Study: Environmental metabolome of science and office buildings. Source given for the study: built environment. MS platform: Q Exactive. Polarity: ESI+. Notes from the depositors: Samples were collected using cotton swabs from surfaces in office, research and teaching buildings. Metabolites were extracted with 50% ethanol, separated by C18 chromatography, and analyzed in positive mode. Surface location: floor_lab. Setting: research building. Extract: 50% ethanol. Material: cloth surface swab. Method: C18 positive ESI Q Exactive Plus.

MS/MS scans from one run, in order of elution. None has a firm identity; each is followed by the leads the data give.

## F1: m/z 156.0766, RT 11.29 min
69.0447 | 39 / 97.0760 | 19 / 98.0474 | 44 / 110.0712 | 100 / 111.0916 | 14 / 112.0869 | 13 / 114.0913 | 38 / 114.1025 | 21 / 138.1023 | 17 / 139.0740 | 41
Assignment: [M+H]+ of C6H9N3O2, probably histidine, NC(Cc1c[nH]cn1)C(=O)O.
Candidates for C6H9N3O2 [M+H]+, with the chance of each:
histidine, NC(Cc1c[nH]cn1)C(=O)O, p=75%
something else, p=25%
Assigned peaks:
69.0447 C3H5N2+ loss of C3H5NO2
97.0760 C5H9N2+ loss of CHNO2
110.0712 C5H8N3+ histidine immonium
112.0869 C5H10N3+ loss of CO2
139.0740 C6H9N3O+•

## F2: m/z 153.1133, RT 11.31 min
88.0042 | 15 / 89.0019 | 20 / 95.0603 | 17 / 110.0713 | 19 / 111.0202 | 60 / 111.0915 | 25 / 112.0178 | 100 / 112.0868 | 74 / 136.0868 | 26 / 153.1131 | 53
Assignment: Composition C7H13N4+; not identified further.

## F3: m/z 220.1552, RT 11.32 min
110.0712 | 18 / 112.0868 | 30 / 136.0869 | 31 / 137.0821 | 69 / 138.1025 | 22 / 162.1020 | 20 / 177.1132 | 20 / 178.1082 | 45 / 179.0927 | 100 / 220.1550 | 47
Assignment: Ion formula probably C11H18N5+.
Assigned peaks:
110.0712 C5H8N3+
112.0868 C5H10N3+
136.0869 C7H10N3+ loss of C4H8N2
137.0821 C6H9N4+ loss of C5H9N
138.1025 C7H12N3+ loss of C4H6N2
162.1020 C9H12N3+ loss of C2H6N2
178.1082 C8H12N5+ loss of C3H6
220.1550 C11H18N5+ precursor

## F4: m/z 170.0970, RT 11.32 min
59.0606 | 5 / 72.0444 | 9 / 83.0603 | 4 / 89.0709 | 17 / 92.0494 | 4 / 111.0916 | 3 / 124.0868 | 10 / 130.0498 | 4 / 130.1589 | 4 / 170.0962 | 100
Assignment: Ion formula probably C12H12N+.

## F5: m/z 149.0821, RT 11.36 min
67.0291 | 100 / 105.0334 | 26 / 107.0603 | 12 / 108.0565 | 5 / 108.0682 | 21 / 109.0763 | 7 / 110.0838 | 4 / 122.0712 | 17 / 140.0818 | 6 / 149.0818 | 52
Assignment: C7H9N4+; most likely C7H8N4 as [M+H]+. No structure assigned.
Candidates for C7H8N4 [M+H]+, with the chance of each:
(4,6-Dimethylpyrimidin-2-yl)cyanamide, Cc1cc(C)nc(NC#N)n1, p=9%
(2,6-dimethylpyrimidin-4-yl)cyanamide, Cc1cc(NC#N)nc(C)n1, p=9%
5,7-dimethyl-[1,2,4]triazolo[1,5-a]pyrimidine, Cc1cc(C)n2ncnc2n1, p=6%
something else, p=76%
Assigned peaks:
67.0291 C3H3N2+ loss of C4H6N2
107.0603 C6H7N2+ loss of CH2N2
108.0682 C6H8N2+•
109.0763 C6H9N2+ loss of CN2
122.0712 C6H8N3+ loss of HCN
149.0818 C7H9N4+ precursor

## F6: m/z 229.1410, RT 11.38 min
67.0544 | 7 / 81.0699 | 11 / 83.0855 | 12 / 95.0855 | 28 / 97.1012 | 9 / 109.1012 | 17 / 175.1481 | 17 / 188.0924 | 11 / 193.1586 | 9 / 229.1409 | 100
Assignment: No confident match or formula.

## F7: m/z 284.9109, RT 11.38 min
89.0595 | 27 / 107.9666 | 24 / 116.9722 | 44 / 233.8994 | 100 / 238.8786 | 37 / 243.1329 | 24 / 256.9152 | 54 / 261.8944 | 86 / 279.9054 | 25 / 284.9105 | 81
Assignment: Likely inorganic or metal-containing ion.

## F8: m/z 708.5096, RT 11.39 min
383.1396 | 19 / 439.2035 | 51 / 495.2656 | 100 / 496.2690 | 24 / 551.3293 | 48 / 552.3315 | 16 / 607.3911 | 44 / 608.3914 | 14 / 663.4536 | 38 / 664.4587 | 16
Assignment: Neutral losses: C2H7N to 663.4536.

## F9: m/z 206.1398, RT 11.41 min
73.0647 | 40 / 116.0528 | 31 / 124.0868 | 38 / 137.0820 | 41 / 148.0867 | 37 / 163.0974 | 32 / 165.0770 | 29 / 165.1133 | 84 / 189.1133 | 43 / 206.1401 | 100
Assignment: Ion formula probably C10H16N5+.
Assigned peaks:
124.0868 C6H10N3+ loss of C4H6N2
137.0820 C6H9N4+ loss of C4H7N
148.0867 C8H10N3+ loss of C2H6N2
163.0974 C8H11N4+ loss of C2H5N
165.1133 C8H13N4+ loss of C2H3N
189.1133 C10H13N4+ loss of NH3
206.1401 C10H16N5+ precursor

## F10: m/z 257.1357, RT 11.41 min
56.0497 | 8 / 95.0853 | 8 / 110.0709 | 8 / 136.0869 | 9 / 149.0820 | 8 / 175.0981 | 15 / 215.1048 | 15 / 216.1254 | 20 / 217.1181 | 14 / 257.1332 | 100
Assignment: Low-mass fragments fit 149.0820 C7H9N4+, 136.0869 C7H10N3+, 110.0709 C5H8N3+, 95.0853 C7H11+, 56.0497 C3H6N+. Possible markers: 110.0709 (histidine immonium).

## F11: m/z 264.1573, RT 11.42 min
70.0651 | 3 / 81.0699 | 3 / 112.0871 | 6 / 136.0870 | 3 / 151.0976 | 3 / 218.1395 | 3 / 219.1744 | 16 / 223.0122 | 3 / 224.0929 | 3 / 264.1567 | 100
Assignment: Low-mass fragments fit 151.0976 C7H11N4+, 112.0871 C5H10N3+, 81.0699 C6H9+, 70.0651 C4H8N+. Possible markers: 70.0651 (proline immonium).

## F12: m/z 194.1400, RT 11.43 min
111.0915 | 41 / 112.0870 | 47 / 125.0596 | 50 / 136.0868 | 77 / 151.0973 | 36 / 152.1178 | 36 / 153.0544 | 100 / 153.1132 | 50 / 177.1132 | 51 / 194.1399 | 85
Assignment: Ion formula probably C9H16N5+.
Assigned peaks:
111.0915 C6H11N2+ loss of C3H5N3
112.0870 C5H10N3+ loss of C4H6N2
136.0868 C7H10N3+ loss of C2H6N2
151.0973 C7H11N4+ loss of C2H5N
152.1178 C8H14N3+ loss of CH2N2
153.1132 C7H13N4+ loss of C2H3N
194.1399 C9H16N5+ precursor

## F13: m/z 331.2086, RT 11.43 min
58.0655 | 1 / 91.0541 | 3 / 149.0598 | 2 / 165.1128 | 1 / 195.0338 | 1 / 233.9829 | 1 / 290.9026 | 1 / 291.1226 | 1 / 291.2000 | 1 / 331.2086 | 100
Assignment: Low-mass fragments fit 91.0541 C7H7+, 58.0655 C3H8N+. Possible markers: 91.0541 (benzyl or tropylium).

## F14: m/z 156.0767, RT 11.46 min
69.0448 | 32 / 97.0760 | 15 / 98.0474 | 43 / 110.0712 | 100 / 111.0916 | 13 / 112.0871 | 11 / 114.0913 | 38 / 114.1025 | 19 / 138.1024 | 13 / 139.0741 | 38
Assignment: [M+H]+ of C6H9N3O2; best candidate, uncertain: histidine, NC(Cc1c[nH]cn1)C(=O)O.
Candidates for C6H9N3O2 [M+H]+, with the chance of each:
histidine, NC(Cc1c[nH]cn1)C(=O)O, p=56%
something else, p=44%
Assigned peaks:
69.0448 C3H5N2+ loss of C3H5NO2
97.0760 C5H9N2+ loss of CHNO2
110.0712 C5H8N3+ loss of CH2O2
112.0871 C5H10N3+ loss of CO2
139.0741 C6H9N3O+•

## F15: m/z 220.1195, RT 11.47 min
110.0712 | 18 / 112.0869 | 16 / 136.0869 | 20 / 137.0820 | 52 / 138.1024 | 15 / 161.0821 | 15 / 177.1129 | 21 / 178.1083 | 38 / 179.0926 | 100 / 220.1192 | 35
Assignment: Ion formula probably C10H14N5O+.
Assigned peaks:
110.0712 C5H8N3+
112.0869 C5H10N3+
136.0869 C7H10N3+ loss of C3H4N2O
137.0820 C6H9N4+ loss of C4H5NO
138.1024 C7H12N3+ loss of C3H2N2O
161.0821 C8H9N4+ loss of C2H5NO
178.1083 C8H12N5+ loss of C2H2O
179.0926 C8H11N4O+ loss of C2H3N
220.1192 C10H14N5O+ precursor
